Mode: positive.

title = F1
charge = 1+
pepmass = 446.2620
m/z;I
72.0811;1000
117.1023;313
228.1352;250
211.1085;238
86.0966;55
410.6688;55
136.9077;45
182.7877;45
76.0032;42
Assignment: Ion C19H36N5O7+, likely [M+H]+ of C19H35N5O7; structure open. Retention time: 1.5 min.
Peaks: 228.1352 C10H18N3O3+ | 211.1085 C10H15N2O3+ | 117.1023 C5H13N2O+ | 86.0966 C5H12N+ | 76.0032 CH2NO3+ | 72.0811 C4H10N+

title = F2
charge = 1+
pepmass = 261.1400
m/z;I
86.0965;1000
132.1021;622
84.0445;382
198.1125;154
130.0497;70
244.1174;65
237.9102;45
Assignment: By mass alone: 132.1021 C6H14NO2+, 86.0965 C5H12N+, 84.0445 C4H6NO+. Commonly read as 86.0965 (leucine or isoleucine immonium), 84.0445 (glutamate or glutamine fragment), though other structures fit. No formula scored well. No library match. Retention time: 1.0 min.

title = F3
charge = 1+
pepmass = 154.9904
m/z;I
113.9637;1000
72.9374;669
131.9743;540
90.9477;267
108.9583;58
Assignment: Reads as inorganic or metal-containing ion. Retention time: 2.5 min.

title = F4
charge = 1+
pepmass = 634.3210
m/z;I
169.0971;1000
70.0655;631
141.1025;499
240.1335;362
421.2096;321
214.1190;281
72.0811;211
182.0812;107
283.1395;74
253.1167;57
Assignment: Ion C29H44N7O9+, likely [M+H]+ of C29H43N7O9; structure open. Retention time: 2.2 min.
Structure candidates for C29H43N7O9 [M+H]+, most likely first: 0.17 CC(NC(=O)C(C)NC(=O)C1CCCN1C(=O)C(CC(N)=O)NC(=O)C(N)C(C)C)C(=O)NC(Cc1ccc(O)cc1)C(=O)O (in silico) | 0.83 something else
Peaks: 421.2096 C20H29N4O6+ | 214.1190 C9H16N3O3+ | 182.0812 C9H12NO3+ | 169.0971 C8H13N2O2+ | 141.1025 C7H13N2O+ | 72.0811 C4H10N+ | 70.0655 C4H8N+

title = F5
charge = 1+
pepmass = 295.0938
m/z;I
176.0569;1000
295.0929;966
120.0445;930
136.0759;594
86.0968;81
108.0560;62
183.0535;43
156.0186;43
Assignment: The ion is C14H11N6O2+. Retention time: 2.1 min.
Structure candidates for C14H12N6O3 [M+H-H2O]+, most likely first: 0.30 Pteroic acid, Nc1nc(O)c2nc(CNc3ccc(C(=O)O)cc3)cnc2n1 | 0.70 something else
Peaks: 295.0929 precursor | 176.0569 C7H6N5O+ | 120.0445 C7H6NO+ | 108.0560 C5H6N3+

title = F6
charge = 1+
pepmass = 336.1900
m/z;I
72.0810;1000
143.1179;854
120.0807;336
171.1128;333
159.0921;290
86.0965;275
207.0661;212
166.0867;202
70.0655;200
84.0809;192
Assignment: [M+H]+ of C17H25N3O4; a weak lead is Ala-Val-Phe, CC(N)C(=O)NC(C(=O)NC(Cc1ccccc1)C(=O)O)C(C)C or something close to it. Retention time: 2.5 min.
Structure candidates for C17H25N3O4 [M+H]+, most likely first: 0.25 Ala-Val-Phe, CC(N)C(=O)NC(C(=O)NC(Cc1ccccc1)C(=O)O)C(C)C | 0.07 Val-Ala-Phe, CC(NC(=O)C(N)C(C)C)C(=O)NC(Cc1ccccc1)C(=O)O | 0.68 something else
Peaks: 207.0661 C11H11O4+ | 171.1128 C8H15N2O2+ | 166.0867 C9H12NO2+ | 159.0921 C10H11N2+ | 143.1179 C7H15N2O+ | 120.0807 C8H10N+ | 86.0965 C5H12N+ | 84.0809 C5H10N+ | 72.0810 C4H10N+ | 70.0655 C4H8N+

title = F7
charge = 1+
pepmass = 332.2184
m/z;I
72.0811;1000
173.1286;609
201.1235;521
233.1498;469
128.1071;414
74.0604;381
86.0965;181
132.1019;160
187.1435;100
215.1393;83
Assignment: Ion C15H30N3O5+, likely [M+H]+ of C15H29N3O5; structure open. Retention time: 2.3 min.
Structure candidates for C15H29N3O5 [M+H]+, most likely first: 0.16 Val-Thr-Leu, CC(C)CC(NC(=O)C(NC(=O)C(N)C(C)C)C(C)O)C(=O)O | 0.06 Val-Thr-Ile, CCC(C)C(NC(=O)C(NC(=O)C(N)C(C)C)C(C)O)C(=O)O | 0.78 something else
Peaks: 233.1498 C10H21N2O4+ (loss of C5H9NO) | 215.1393 C10H19N2O3+ | 201.1235 C9H17N2O3+ | 187.1435 C9H19N2O2+ | 173.1286 C8H17N2O2+ | 132.1019 C6H14NO2+ | 128.1071 C7H14NO+ | 86.0965 C5H12N+ | 74.0604 C3H8NO+ | 72.0811 C4H10N+

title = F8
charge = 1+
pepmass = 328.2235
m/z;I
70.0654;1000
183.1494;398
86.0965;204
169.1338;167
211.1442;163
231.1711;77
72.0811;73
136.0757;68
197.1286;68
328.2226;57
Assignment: [M+H]+ of C16H29N3O4; a weak lead is CCC(C)C(NC(=O)C1CCCN1C(=O)C(N)C(C)C)C(=O)O or something close to it. Retention time: 2.3 min.
Structure candidates for C16H29N3O4 [M+H]+, most likely first: 0.28 Ile-Pro-Val, CCC(C)C(N)C(=O)N1CCCC1C(=O)NC(C(=O)O)C(C)C | 0.10 Leu-Pro-Val, CC(C)CC(N)C(=O)N1CCCC1C(=O)NC(C(=O)O)C(C)C | 0.03 CCC(C)C(NC(=O)C1CCCN1C(=O)C(N)C(C)C)C(=O)O | 0.59 something else
Peaks: 328.2226 precursor | 231.1711 C11H23N2O3+ (loss of C5H7NO) | 211.1442 C11H19N2O2+ | 197.1286 C10H17N2O2+ | 183.1494 C10H19N2O+ | 169.1338 C9H17N2O+ | 136.0757 C8H10NO+ | 86.0965 C5H12N+ | 72.0811 C4H10N+ | 70.0654 C4H8N+

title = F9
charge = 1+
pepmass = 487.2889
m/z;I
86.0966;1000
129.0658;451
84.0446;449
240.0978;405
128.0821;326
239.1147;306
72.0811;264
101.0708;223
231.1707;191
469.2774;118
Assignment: Ion C21H39N6O7+, likely [M+H]+ of C21H38N6O7; structure open. Retention time: 2.2 min.
Structure candidates for C21H38N6O7 [M+H]+, most likely first: 0.12 CC(C)CC(NC(=O)C(CCC(N)=O)NC(=O)C(N)CCC(N)=O)C(=O)NC(C(=O)O)C(C)C (in silico) | 0.88 something else
Peaks: 469.2774 C21H37N6O6+ (loss of H2O) | 240.0978 C10H14N3O4+ | 239.1147 C10H15N4O3+ | 231.1707 C11H23N2O3+ | 129.0658 C5H9N2O2+ | 128.0821 C5H10N3O+ | 101.0708 C4H9N2O+ | 86.0966 C5H12N+ | 84.0446 C4H6NO+ | 72.0811 C4H10N+

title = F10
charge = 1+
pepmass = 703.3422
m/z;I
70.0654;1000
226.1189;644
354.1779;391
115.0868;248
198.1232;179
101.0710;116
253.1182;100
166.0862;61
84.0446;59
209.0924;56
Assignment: By mass alone: 115.0868 C5H11N2O+, 101.0710 C4H9N2O+, 84.0446 C4H6NO+, 70.0654 C4H8N+. Commonly read as 70.0654 (proline immonium), though other structures fit. No formula scored well. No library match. Retention time: 2.5 min.

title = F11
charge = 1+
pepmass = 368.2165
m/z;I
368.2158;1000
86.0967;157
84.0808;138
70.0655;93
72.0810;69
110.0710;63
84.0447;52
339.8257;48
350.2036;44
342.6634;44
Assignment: Ranked ion formulas (unconfirmed): C18H30N3O5+ (score 0.56, explains 66%). The first would be C18H29N3O5 as [M+H]+. If C18H30N3O5+: fragment formulas: 110.0710 C5H8N3+, 86.0967 C5H12N+, 84.0808 C5H10N+, 84.0447 C4H6NO+, 72.0810 C4H10N+, 70.0655 C4H8N+. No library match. Retention time: 2.2 min.

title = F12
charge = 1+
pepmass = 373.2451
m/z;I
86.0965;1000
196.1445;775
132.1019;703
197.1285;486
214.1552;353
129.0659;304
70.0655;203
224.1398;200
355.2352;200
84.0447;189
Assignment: [M+H]+ of C17H32N4O5; a weak lead is Gln-Leu-Ile, CCC(C)C(NC(=O)C(CC(C)C)NC(=O)C(N)CCC(N)=O)C(=O)O or something close to it. Retention time: 2.5 min.
Structure candidates for C17H32N4O5 [M+H]+, most likely first: 0.08 Gln-Ile-Leu, CCC(C)C(NC(=O)C(N)CCC(N)=O)C(=O)NC(CC(C)C)C(=O)O | 0.05 Gln-Leu-Ile, CCC(C)C(NC(=O)C(CC(C)C)NC(=O)C(N)CCC(N)=O)C(=O)O | 0.05 Gln-Leu-Leu, CC(C)CC(NC(=O)C(CC(C)C)NC(=O)C(N)CCC(N)=O)C(=O)O | 0.82 something else
Peaks: 355.2352 C17H31N4O4+ (loss of H2O) | 224.1398 C11H18N3O2+ | 214.1552 C10H20N3O2+ | 197.1285 C10H17N2O2+ | 196.1445 C10H18N3O+ | 132.1019 C6H14NO2+ | 129.0659 C5H9N2O2+ | 86.0965 C5H12N+ | 84.0447 C4H6NO+ | 70.0655 C4H8N+

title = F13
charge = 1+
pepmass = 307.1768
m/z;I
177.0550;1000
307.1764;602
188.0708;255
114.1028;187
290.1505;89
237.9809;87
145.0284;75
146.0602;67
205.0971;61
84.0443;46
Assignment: [M+H]+ of C15H22N4O3; best candidate, uncertain: Feruloyl agmatine, COc1cc(C=CC(=O)NCCCCNC(=N)N)ccc1O. Retention time: 1.6 min.
Structure candidates for C15H22N4O3 [M+H]+, most likely first: 0.56 Feruloyl agmatine, COc1cc(C=CC(=O)NCCCCNC(=N)N)ccc1O | 0.44 something else
Peaks: 307.1764 precursor | 290.1505 C15H20N3O3+ (loss of NH3) | 205.0971 C11H13N2O2+ | 188.0708 C11H10NO2+ | 177.0550 C10H9O3+ | 146.0602 C9H8NO+ | 145.0284 C9H5O2+ | 114.1028 C5H12N3+ | 84.0443 C4H6NO+

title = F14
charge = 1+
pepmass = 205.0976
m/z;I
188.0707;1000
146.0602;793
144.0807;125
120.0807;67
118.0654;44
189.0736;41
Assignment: Likely Tryptophan, NC(Cc1c[nH]c2ccccc12)C(=O)O (C11H12N2O2, [M+H]+). Likely class: Indoles and derivatives. Retention time: 1.3 min.
Structure candidates for C11H12N2O2 [M+H]+, most likely first: 0.83 Tryptophan, NC(Cc1c[nH]c2ccccc12)C(=O)O | 0.17 something else
Peaks: 188.0707 C11H10NO2+ (loss of NH3) | 146.0602 C9H8NO+ (loss of C2H5NO) | 144.0807 C10H10N+ (loss of CH3NO2) | 120.0807 C8H10N+ (loss of C3H3NO2) | 118.0654 C8H8N+ (piece *c1c[nH]c2ccccc12)

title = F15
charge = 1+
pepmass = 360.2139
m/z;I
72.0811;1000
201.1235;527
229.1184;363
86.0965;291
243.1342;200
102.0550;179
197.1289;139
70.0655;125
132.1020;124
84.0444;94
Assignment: Ion C16H30N3O6+, likely [M+H]+ of C16H29N3O6; structure open. Retention time: 2.4 min.
Structure candidates for C16H29N3O6 [M+H]+, most likely first: 0.07 Val-Glu-Ile, CCC(C)C(NC(=O)C(CCC(=O)O)NC(=O)C(N)C(C)C)C(=O)O | 0.03 Glu-Val-Ile, CCC(C)C(NC(=O)C(NC(=O)C(N)CCC(=O)O)C(C)C)C(=O)O | 0.90 something else
Peaks: 243.1342 C11H19N2O4+ | 229.1184 C10H17N2O4+ | 201.1235 C9H17N2O3+ | 197.1289 C10H17N2O2+ | 132.1020 C6H14NO2+ | 102.0550 C4H8NO2+ | 86.0965 C5H12N+ | 84.0444 C4H6NO+ | 72.0811 C4H10N+ | 70.0655 C4H8N+

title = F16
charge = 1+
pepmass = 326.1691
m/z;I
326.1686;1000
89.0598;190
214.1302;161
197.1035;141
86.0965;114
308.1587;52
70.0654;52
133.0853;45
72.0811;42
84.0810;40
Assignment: Ion C13H25N3NaO5+, likely [M+Na]+ of C13H25N3O5; structure open. Likely class: Polypeptides. This ion alone may not settle the call. Retention time: 2.2 min.
Peaks: 326.1686 precursor | 308.1587 C13H23N3NaO4+ (loss of H2O) | 133.0853 C6H13O3+ | 89.0598 C4H9O2+ | 86.0965 C5H12N+ | 84.0810 C5H10N+ | 72.0811 C4H10N+ | 70.0654 C4H8N+

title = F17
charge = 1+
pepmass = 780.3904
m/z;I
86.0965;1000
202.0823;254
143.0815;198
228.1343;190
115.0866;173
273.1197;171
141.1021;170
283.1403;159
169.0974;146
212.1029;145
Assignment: Ion formula probably C34H54N9O12+. Retention time: 2.4 min.
Peaks: 228.1343 C10H18N3O3+ | 212.1029 C9H14N3O3+ | 202.0823 C7H12N3O4+ | 169.0974 C8H13N2O2+ | 143.0815 C6H11N2O2+ | 141.1021 C7H13N2O+ | 115.0866 C5H11N2O+ | 86.0965 C5H12N+

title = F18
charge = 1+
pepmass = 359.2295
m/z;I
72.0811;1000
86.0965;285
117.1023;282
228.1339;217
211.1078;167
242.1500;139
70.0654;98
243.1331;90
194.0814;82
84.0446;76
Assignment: [M+H]+ of C16H30N4O5; a weak lead is Val-Gln-Ile, CCC(C)C(NC(=O)C(CCC(N)=O)NC(=O)C(N)C(C)C)C(=O)O or something close to it. Likely class: Carboxylic acids and derivatives. Retention time: 2.3 min.
Structure candidates for C16H30N4O5 [M+H]+, most likely first: 0.16 Val-Gln-Ile, CCC(C)C(NC(=O)C(CCC(N)=O)NC(=O)C(N)C(C)C)C(=O)O | 0.13 Val-Gln-Leu, CC(C)CC(NC(=O)C(CCC(N)=O)NC(=O)C(N)C(C)C)C(=O)O | 0.71 something else
Peaks: 243.1331 C11H19N2O4+ | 242.1500 C11H20N3O3+ | 228.1339 C10H18N3O3+ | 211.1078 C10H15N2O3+ | 194.0814 C10H12NO3+ | 117.1023 C5H13N2O+ | 86.0965 C5H12N+ | 84.0446 C4H6NO+ | 72.0811 C4H10N+ | 70.0654 C4H8N+

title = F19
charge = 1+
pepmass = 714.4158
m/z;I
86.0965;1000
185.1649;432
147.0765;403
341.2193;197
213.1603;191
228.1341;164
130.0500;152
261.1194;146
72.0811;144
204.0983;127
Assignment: Ion formula probably C31H56N9O10+. Retention time: 2.5 min.
Peaks: 261.1194 C9H17N4O5+ | 228.1341 C10H18N3O3+ | 213.1603 C11H21N2O2+ | 204.0983 C7H14N3O4+ | 185.1649 C10H21N2O+ | 147.0765 C5H11N2O3+ | 130.0500 C5H8NO3+ | 86.0965 C5H12N+ | 72.0811 C4H10N+

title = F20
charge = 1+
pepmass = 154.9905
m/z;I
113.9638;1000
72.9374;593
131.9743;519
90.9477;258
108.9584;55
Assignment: Reads as inorganic or metal-containing ion. Retention time: 1.8 min.

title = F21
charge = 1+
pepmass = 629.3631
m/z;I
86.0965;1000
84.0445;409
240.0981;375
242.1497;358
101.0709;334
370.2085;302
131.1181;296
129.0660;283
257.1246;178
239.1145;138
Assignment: Ion C27H49N8O9+, likely [M+H]+ of C27H48N8O9; structure open. Retention time: 2.2 min.
Peaks: 242.1497 C11H20N3O3+ | 240.0981 C10H14N3O4+ | 239.1145 C10H15N4O3+ | 131.1181 C6H15N2O+ | 129.0660 C5H9N2O2+ | 101.0709 C4H9N2O+ | 86.0965 C5H12N+ | 84.0445 C4H6NO+

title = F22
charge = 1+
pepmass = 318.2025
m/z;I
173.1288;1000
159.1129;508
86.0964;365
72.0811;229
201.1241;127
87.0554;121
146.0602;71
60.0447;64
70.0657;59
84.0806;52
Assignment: [M+H]+ of C14H27N3O5; a weak lead is Ser-Val-Leu, CC(C)CC(NC(=O)C(NC(=O)C(N)CO)C(C)C)C(=O)O or something close to it. Retention time: 2.0 min.
Structure candidates for C14H27N3O5 [M+H]+, most likely first: 0.20 Ser-Val-Ile, CCC(C)C(NC(=O)C(NC(=O)C(N)CO)C(C)C)C(=O)O | 0.15 Ser-Val-Leu, CC(C)CC(NC(=O)C(NC(=O)C(N)CO)C(C)C)C(=O)O | 0.07 Ser-Leu-Val, CC(C)CC(NC(=O)C(N)CO)C(=O)NC(C(=O)O)C(C)C | 0.58 something else
Peaks: 201.1241 C9H17N2O3+ | 173.1288 C8H17N2O2+ | 159.1129 C7H15N2O2+ | 146.0602 C9H8NO+ | 87.0554 C3H7N2O+ | 86.0964 C5H12N+ | 84.0806 C5H10N+ | 72.0811 C4H10N+ | 70.0657 C4H8N+ | 60.0447 C2H6NO+

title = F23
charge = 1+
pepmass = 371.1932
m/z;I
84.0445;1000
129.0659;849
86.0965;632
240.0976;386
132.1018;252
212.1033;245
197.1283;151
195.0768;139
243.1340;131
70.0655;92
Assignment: Ion C16H27N4O6+, likely [M+H]+ of C16H26N4O6; structure open. Retention time: 2.2 min.
Structure candidates for C16H26N4O6 [M+H]+, most likely first: 0.09 CC(C)CC(NC(=O)C(CCC(N)=O)NC(=O)C1CCC(=O)N1)C(=O)O (in silico) | 0.03 CCC(C)C(NC(=O)C(CCC(N)=O)NC(=O)C1CCC(=O)N1)C(=O)O (in silico) | 0.88 something else
Peaks: 243.1340 C11H19N2O4+ | 240.0976 C10H14N3O4+ | 212.1033 C9H14N3O3+ | 197.1283 C10H17N2O2+ | 195.0768 C9H11N2O3+ | 132.1018 C6H14NO2+ | 129.0659 C5H9N2O2+ | 86.0965 C5H12N+ | 84.0445 C4H6NO+ | 70.0655 C4H8N+

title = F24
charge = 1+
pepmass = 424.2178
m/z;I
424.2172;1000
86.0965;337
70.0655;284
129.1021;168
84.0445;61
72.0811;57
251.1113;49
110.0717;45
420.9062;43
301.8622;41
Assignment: Ion C17H31N5NaO6+, likely [M+Na]+ of C17H31N5O6; structure open. This ion alone may not settle the call. Retention time: 2.2 min.
Peaks: 424.2172 precursor | 251.1113 C9H16N4NaO3+ | 129.1021 C6H13N2O+ | 110.0717 C5H8N3+ | 86.0965 C5H12N+ | 84.0445 C4H6NO+ | 72.0811 C4H10N+ | 70.0655 C4H8N+

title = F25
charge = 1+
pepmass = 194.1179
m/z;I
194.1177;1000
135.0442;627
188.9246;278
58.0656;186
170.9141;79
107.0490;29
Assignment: [M]+ of C11H16NO2; a weak lead is (4-carboxyphenyl)methyl-trimethylazanium, C[N+](C)(C)Cc1ccc(C(=O)O)cc1 or something close to it. Retention time: 1.9 min.
Structure candidates for C11H16NO2 [M]+, most likely first: 0.43 (4-carboxyphenyl)methyl-trimethylazanium, C[N+](C)(C)Cc1ccc(C(=O)O)cc1 | 0.03 (3-carboxyphenyl)methyl-trimethylazanium, C[N+](C)(C)Cc1cccc(C(=O)O)c1 | 0.54 something else
Peaks: 194.1177 precursor | 135.0442 C8H7O2+ (loss of C3H9N) | 107.0490 C7H7O+ (loss of C4H9NO) | 58.0656 C3H8N+

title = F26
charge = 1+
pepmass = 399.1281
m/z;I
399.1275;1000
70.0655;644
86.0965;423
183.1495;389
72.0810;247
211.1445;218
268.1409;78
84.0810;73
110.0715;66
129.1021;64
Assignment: Likely Riboflavin, Cc1cc2nc3c(=O)[nH]c(=O)nc-3n(CC(O)C(O)C(O)CO)c2cc1C (C17H20N4O6, [M+Na]+). Retention time: 2.5 min.
Structure candidates for C17H20N4O6 [M+Na]+, most likely first: 0.75 Riboflavin, Cc1cc2nc3c(=O)[nH]c(=O)nc-3n(CC(O)C(O)C(O)CO)c2cc1C | 0.25 something else
Peaks: 399.1275 precursor | 129.1021 C6H13N2O+ | 110.0715 C5H8N3+ | 86.0965 C5H12N+ | 84.0810 C5H10N+ | 72.0810 C4H10N+ | 70.0655 C4H8N+

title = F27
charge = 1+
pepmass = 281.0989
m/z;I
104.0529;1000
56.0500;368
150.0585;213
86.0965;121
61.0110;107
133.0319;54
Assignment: [M+H]+ of C10H20N2O3S2; a weak lead is H-met-met-oh, CSCCC(N)C(=O)NC(CCSC)C(=O)O or something close to it. Retention time: 2.0 min.
Structure candidates for C10H20N2O3S2 [M+H]+, most likely first: 0.43 H-met-met-oh, CSCCC(N)C(=O)NC(CCSC)C(=O)O | 0.57 something else
Peaks: 150.0585 C5H12NO2S+ | 133.0319 C5H9O2S+ | 104.0529 C4H10NS+ | 86.0965 C5H12N+ | 61.0110 C2H5S+ | 56.0500 C3H6N+

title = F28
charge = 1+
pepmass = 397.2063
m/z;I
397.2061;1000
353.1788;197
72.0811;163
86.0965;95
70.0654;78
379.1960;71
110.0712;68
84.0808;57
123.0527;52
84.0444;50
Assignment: Ion formula probably C16H30N4NaO6+. Retention time: 2.3 min.
Peaks: 397.2061 precursor | 379.1960 C16H28N4NaO5+ (loss of H2O) | 353.1788 C14H26N4NaO5+ (loss of C2H4O) | 123.0527 C4H8N2NaO+ | 110.0712 C5H8N3+ | 86.0965 C5H12N+ | 84.0808 C5H10N+ | 84.0444 C4H6NO+ | 72.0811 C4H10N+ | 70.0654 C4H8N+

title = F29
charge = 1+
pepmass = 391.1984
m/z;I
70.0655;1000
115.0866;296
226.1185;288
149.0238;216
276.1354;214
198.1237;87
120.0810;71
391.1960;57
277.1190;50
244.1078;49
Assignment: Likely Pro-Gln-Phe, NC(=O)CCC(NC(=O)C1CCCN1)C(=O)NC(Cc1ccccc1)C(=O)O or a close isomer (C19H26N4O5, [M+H]+). Retention time: 1.9 min.
Structure candidates for C19H26N4O5 [M+H]+, most likely first: 0.76 Pro-Gln-Phe, NC(=O)CCC(NC(=O)C1CCCN1)C(=O)NC(Cc1ccccc1)C(=O)O | 0.24 something else
Peaks: 391.1960 precursor | 277.1190 C14H17N2O4+ | 276.1354 C14H18N3O3+ | 244.1078 C13H14N3O2+ | 226.1185 C10H16N3O3+ | 198.1237 C9H16N3O2+ | 149.0238 C8H5O3+ | 120.0810 C8H10N+ | 115.0866 C5H11N2O+ | 70.0655 C4H8N+

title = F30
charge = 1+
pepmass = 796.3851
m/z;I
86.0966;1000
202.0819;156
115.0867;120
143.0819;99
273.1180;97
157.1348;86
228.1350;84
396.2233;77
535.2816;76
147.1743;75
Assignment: By mass alone: 143.0819 C6H11N2O2+, 115.0867 C5H11N2O+, 86.0966 C5H12N+. Commonly read as 86.0966 (leucine or isoleucine immonium), though other structures fit. No formula scored well. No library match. Retention time: 2.4 min.

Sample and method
Species: Mus musculus
Acquired on: Q Exactive
Preparation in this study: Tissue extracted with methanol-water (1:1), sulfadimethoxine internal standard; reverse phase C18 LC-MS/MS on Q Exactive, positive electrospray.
This injection: material: stomach; method: reverse phase C18, positive ESI, Q Exactive; extract: methanol-water (1:1)
Study: ABX 3D Mouse Plates 1-16
Tags: 3DMouse
